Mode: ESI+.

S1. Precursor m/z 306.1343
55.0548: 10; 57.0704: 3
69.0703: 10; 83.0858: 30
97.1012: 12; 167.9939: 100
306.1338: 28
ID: Ion formula probably C17H24NS2+. Retention 11.8 min.

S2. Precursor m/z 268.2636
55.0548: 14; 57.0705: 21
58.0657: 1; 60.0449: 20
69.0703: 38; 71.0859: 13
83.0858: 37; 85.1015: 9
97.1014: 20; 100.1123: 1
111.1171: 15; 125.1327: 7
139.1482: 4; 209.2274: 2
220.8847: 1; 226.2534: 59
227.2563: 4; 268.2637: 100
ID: Losses from the precursor: C2H2O to 226.2534. Fragment formulas: 226.2534 C15H32N+, 97.1014 C7H13+, 83.0858 C6H11+, 69.0703 C5H9+, 60.0449 C2H6NO+, 57.0705 C4H9+. C17H34NO+; most likely C17H33NO as [M+H]+. No structure assigned. Retention 11.9 min.
Chance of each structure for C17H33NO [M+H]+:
- N-[(E)-pentadec-2-enyl]acetamide, CCCCCCCCCCCCC=CCNC(C)=O (26%)
- something else (74%)

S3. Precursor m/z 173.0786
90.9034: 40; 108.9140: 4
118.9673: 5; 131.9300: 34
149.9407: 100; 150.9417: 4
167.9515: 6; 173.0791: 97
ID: Reads as inorganic or metal-containing ion. Retention 11.9 min.

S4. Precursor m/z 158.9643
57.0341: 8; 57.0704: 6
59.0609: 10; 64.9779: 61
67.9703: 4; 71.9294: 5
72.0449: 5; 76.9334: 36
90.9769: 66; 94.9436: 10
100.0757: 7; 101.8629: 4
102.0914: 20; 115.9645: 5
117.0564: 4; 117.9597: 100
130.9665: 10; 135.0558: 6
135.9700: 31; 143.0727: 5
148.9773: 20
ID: Reads as inorganic or metal-containing ion. Retention 11.8 min.

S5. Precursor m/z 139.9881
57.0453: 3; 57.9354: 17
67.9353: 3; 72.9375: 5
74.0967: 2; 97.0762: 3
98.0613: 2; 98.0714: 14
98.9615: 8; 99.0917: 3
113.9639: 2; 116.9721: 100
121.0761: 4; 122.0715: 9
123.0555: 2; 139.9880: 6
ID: Likely nickel adduct ion: NiC4H6N2+. Retention 11.8 min.

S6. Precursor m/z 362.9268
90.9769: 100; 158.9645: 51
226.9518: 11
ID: Likely salt cluster ion: C5H5O10Na6+. Retention 11.8 min.

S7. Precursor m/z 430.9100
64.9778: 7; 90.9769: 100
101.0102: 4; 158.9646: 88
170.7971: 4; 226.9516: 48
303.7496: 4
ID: Reads as inorganic or metal-containing ion. Retention 11.8 min.

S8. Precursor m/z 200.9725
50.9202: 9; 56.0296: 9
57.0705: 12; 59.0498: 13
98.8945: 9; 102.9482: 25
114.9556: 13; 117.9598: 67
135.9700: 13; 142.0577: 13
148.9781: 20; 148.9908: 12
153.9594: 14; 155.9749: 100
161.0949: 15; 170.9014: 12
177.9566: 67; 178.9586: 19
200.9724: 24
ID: Reads as inorganic or metal-containing ion. A better scan would help confirm this. Retention 11.9 min.

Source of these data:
Acquired on: Q Exactive
This injection: run type: blank
Data set: SEED - Saliva Dataset
